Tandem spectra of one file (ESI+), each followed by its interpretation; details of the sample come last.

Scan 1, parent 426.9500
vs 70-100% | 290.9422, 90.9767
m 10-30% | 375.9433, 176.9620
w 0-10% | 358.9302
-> Reads as inorganic or metal-containing ion. Observed at 0.6 min.

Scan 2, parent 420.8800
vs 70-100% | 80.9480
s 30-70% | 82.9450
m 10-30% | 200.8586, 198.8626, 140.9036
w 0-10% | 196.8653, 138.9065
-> Reads as inorganic or metal-containing ion. Observed at 0.6 min.

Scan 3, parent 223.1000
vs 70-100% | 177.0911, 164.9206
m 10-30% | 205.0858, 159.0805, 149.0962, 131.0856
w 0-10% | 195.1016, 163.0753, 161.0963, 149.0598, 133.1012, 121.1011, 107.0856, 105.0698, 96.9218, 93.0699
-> Low-mass fragments fit 133.1012 C10H13+, 131.0856 C10H11+, 121.1011 C9H13+. No confident formula. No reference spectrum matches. Observed at 0.6 min.

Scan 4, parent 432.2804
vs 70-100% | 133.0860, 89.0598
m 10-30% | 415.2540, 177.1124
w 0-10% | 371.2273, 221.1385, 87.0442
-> [M+NH4]+ of C18H38O10, probably Nonaethylene glycol, OCCOCCOCCOCCOCCOCCOCCOCCOCCO. Class: Organooxygen compounds. Observed at 3.7 min.
Ranked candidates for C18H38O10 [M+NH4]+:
0.88 Nonaethylene glycol, OCCOCCOCCOCCOCCOCCOCCOCCOCCO
0.12 something else
Annotated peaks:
87.0442: C4H7O2+
89.0598: C4H9O2+
133.0860: C6H13O3+
177.1124: C8H17O4+
415.2540: C18H39O10+ loss of NH3

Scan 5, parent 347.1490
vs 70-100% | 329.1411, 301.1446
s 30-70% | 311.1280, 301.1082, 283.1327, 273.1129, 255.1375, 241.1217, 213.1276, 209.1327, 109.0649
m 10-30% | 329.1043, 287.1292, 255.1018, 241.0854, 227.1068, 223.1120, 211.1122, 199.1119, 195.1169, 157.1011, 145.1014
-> Neutral losses: 2 H2O to 311.1280, CH2O2 to 301.1446, C2H6O to 301.1082, CH2O2 + H2O to 283.1327. Low-mass fragments fit 157.1011 C12H13+, 145.1014 C11H13+, 109.0649 C7H9O+. No confident formula. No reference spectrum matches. Observed at 4.3 min.

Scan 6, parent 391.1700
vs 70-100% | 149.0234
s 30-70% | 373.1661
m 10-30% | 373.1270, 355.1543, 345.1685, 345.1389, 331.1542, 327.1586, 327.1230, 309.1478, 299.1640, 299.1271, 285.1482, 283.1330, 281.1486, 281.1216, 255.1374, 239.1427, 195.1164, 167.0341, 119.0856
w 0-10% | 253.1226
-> Low-mass fragments fit 119.0856 C9H11+. No confident formula. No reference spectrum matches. Observed at 5.2 min.

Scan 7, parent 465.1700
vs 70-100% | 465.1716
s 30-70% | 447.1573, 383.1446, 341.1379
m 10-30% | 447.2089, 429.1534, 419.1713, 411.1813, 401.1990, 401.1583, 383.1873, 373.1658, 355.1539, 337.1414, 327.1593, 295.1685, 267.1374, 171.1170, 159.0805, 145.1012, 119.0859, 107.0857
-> Low-mass fragments fit 171.1170 C13H15+, 145.1012 C11H13+, 119.0859 C9H11+, 107.0857 C8H11+. No confident formula. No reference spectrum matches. Observed at 5.3 min.

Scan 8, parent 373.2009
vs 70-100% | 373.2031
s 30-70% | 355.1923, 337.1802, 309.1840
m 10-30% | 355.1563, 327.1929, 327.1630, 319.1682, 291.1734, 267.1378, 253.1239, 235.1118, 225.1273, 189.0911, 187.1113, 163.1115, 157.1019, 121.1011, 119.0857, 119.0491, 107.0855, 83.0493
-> Ion C22H29O5+, likely [M+H]+ of C22H28O5; structure open. Observed at 6.0 min.
Ranked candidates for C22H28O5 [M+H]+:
0.17 meprednisone, CC1CC2C3CCC4=CC(=O)C=CC4(C)C3C(=O)CC2(C)C1(O)C(=O)CO
0.04 CC1CC2C(C(=O)CC3(C)C2CCC3(O)C(=O)CO)C2(C)C=CC(=O)C=C12
0.79 something else
Annotated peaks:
83.0493: C5H7O+
107.0855: C8H11+
119.0491: C8H7O+
119.0857: C9H11+
121.1011: C9H13+
157.1019: C12H13+
163.1115: C11H15O+
187.1113: C13H15O+
189.0911: C12H13O2+
225.1273: C16H17O+
267.1378: C18H19O2+
309.1840: C21H25O2+ loss of CH2O2 + H2O
319.1682: C22H23O2+ loss of 3 H2O
337.1802: C22H25O3+ loss of 2 H2O
373.2031: C22H29O5+ (precursor)

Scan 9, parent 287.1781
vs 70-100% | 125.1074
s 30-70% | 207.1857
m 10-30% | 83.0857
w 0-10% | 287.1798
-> Candidate ion formulas, none certain: C14H27N2O2S+, score 0.67. The first would be C14H26N2O2S as [M+H]+. If C14H27N2O2S+: fragment formulas: 207.1857 C13H23N2+, 125.1074 C7H13N2+, 83.0857 C6H11+. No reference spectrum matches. Observed at 6.0 min.

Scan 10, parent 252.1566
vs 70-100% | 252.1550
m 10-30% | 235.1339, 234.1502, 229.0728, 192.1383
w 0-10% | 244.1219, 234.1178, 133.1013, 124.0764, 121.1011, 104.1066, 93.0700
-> Low-mass fragments fit 104.1066 C5H14NO+. Often a marker: 104.1066 (choline); isomers are possible. No confident formula. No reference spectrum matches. Observed at 6.6 min.

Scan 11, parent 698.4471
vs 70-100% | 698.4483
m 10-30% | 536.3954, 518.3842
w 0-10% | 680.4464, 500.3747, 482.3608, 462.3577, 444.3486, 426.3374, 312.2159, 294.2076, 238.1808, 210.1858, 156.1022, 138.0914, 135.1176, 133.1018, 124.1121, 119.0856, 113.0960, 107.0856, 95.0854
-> Tentative composition C37H64NO11+. A better scan would help confirm this. Observed at 9.5 min.
Annotated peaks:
95.0854: C7H11+
107.0856: C8H11+
113.0960: C7H13O+
119.0856: C9H11+
124.1121: C8H14N+
133.1018: C10H13+
135.1176: C10H15+
138.0914: C8H12NO+
156.1022: C8H14NO2+
210.1858: C13H24NO+
238.1808: C14H24NO2+
294.2076: C17H28NO3+
426.3374: C28H44NO2+
444.3486: C28H46NO3+
462.3577: C28H48NO4+
500.3747: C31H50NO4+
518.3842: C31H52NO5+
536.3954: C31H54NO6+
698.4483: C37H64NO11+ (precursor)

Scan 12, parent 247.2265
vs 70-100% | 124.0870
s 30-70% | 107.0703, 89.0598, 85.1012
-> Composition C14H31O3+; not identified further. Class: Organooxygen compounds. Observed at 10.4 min.
Annotated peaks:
85.1012: C6H13+
107.0703: C4H11O3+

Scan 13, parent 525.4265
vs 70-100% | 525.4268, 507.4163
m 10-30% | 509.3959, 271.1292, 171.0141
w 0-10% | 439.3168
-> Neutral losses: H2O to 507.4163. Candidate ion formulas, none certain: C30H57N2O5+, score 0.77. The first would be C30H56N2O5 as [M+H]+. If C30H57N2O5+: peaks explained: 509.3959 C29H53N2O5+, 507.4163 C30H55N2O4+, 439.3168 C24H43N2O5+, 271.1292 C12H19N2O5+. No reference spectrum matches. Observed at 10.6 min.

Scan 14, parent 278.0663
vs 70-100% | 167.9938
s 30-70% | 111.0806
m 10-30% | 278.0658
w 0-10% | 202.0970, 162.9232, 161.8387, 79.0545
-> Tentative composition C14H16NOS2+. Class: Benzothiazoles. Observed at 10.8 min.
Ranked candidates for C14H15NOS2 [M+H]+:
0.20 2-(1,3-benzothiazol-2-ylsulfanyl)-2-ethylcyclopentan-1-one, CCC1(Sc2nc3ccccc3s2)CCCC1=O
0.80 something else
Annotated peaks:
79.0545: C6H7+
111.0806: C7H11O+
167.9938: C7H6NS2+
278.0658: C14H16NOS2+ (precursor)

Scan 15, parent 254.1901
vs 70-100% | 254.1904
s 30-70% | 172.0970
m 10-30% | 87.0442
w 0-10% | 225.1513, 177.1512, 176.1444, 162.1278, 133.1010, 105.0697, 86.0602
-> Low-mass fragments fit 162.1278 C11H16N+. No confident formula. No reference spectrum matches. Observed at 11.0 min.

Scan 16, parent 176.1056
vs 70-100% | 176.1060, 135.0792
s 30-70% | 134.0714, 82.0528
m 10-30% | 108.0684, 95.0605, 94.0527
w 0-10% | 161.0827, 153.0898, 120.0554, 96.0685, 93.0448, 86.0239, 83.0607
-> Low-mass fragments fit 134.0714 C7H8N3+, 120.0554 C6H6N3+. No confident formula. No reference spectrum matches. Observed at 12.8 min.

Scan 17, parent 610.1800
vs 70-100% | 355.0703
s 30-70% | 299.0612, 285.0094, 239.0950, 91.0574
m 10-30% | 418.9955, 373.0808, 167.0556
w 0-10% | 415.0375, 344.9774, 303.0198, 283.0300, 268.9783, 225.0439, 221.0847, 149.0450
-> Reads as siloxane background ion. Observed at 12.8 min.

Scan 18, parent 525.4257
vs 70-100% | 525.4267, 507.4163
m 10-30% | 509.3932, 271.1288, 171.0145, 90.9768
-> Neutral losses: H2O to 507.4163. Candidate ion formulas, none certain: C30H57N2O5+, score 0.97. The first would be C30H56N2O5 as [M+H]+. If C30H57N2O5+: peaks explained: 509.3932 C29H53N2O5+, 507.4163 C30H55N2O4+, 271.1288 C12H19N2O5+. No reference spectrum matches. Observed at 13.1 min.

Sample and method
Source given for the study: environmental samples
Instrument: Q Exactive
Preparation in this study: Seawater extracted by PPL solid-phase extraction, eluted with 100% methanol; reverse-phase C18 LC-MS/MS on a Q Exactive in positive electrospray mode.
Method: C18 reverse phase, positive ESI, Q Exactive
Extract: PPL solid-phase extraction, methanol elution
Material: seawater dissolved organic matter
Dataset: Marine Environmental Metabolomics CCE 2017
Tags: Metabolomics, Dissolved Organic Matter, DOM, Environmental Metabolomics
